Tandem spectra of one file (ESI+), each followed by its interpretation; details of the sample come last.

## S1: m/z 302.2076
++++, > 70 %: [86.0965 [C5H12N+],143.1181 [C7H15N2O+]]
++, 10–30 %: [171.1128 [C8H15N2O2+],132.1021 [C6H14NO2+],75.0555 [C2H7N2O+]]
+, ≤ 10 %: [144.1213,189.1236 [C8H17N2O3+],87.0998,69.0702 [C5H9+],172.1161,302.2072 [precursor],120.0810]
Assignment: [M+H]+ of C14H27N3O4; a weak lead is Gly-Leu-Ile, CCC(C)C(NC(=O)C(CC(C)C)NC(=O)CN)C(=O)O or something close to it. RT 151 s.
Ranked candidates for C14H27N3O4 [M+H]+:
Gly-Ile-Ile, CCC(C)C(NC(=O)C(NC(=O)CN)C(C)CC)C(=O)O 0.17
Gly-Leu-Ile, CCC(C)C(NC(=O)C(CC(C)C)NC(=O)CN)C(=O)O 0.05
Gly-Ile-Leu, CCC(C)C(NC(=O)CN)C(=O)NC(CC(C)C)C(=O)O 0.04
other 0.74

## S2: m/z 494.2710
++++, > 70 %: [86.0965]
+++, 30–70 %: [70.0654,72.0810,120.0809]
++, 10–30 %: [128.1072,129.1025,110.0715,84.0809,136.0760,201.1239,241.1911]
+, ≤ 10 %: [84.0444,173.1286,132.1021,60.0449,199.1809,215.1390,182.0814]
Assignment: Ion formula probably C24H37N4O7+. The selected precursor is its M+1 isotope peak. RT 157 s.

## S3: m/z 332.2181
++++, > 70 %: [173.1287 [C8H17N2O2+]]
+++, 30–70 %: [86.0965 [C5H12N+]]
++, 10–30 %: [201.1238 [C9H17N2O3+]]
+, ≤ 10 %: [174.1320,87.0553 [C3H7N2O+],128.1072 [C7H14NO+],60.0448 [C2H6NO+],120.0810 [C8H10N+],132.1022,105.0660,166.0864,72.0810,87.0998,202.1271,70.0654,129.1025,84.0809,69.0701]
Assignment: [M+H]+ of C15H29N3O5; a weak lead is Ser-Ile-Leu, CCC(C)C(NC(=O)C(N)CO)C(=O)NC(CC(C)C)C(=O)O or something close to it. Class: Carboxylic acids and derivatives. RT 149 s.
Ranked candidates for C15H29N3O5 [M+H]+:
Ser-Ile-Ile, CCC(C)C(NC(=O)C(NC(=O)C(N)CO)C(C)CC)C(=O)O 0.16
Ser-Ile-Leu, CCC(C)C(NC(=O)C(N)CO)C(=O)NC(CC(C)C)C(=O)O 0.10
Ser-Leu-Leu, CC(C)CC(NC(=O)C(CC(C)C)NC(=O)C(N)CO)C(=O)O 0.04
Ser-Leu-Ile, CCC(C)C(NC(=O)C(CC(C)C)NC(=O)C(N)CO)C(=O)O 0.04
other 0.66

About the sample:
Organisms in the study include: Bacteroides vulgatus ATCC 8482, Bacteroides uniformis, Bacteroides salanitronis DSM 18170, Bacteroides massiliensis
MS platform: Q Exactive
Preparation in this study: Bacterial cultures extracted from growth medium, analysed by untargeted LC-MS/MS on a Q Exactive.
Run details: material: bacterial culture; strain: G000010185 | Finegoldia magna AO29; treatment: no bile acids (control); time: 0 h
Title: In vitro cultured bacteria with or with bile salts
Keywords: Bile acids, Mono-culture
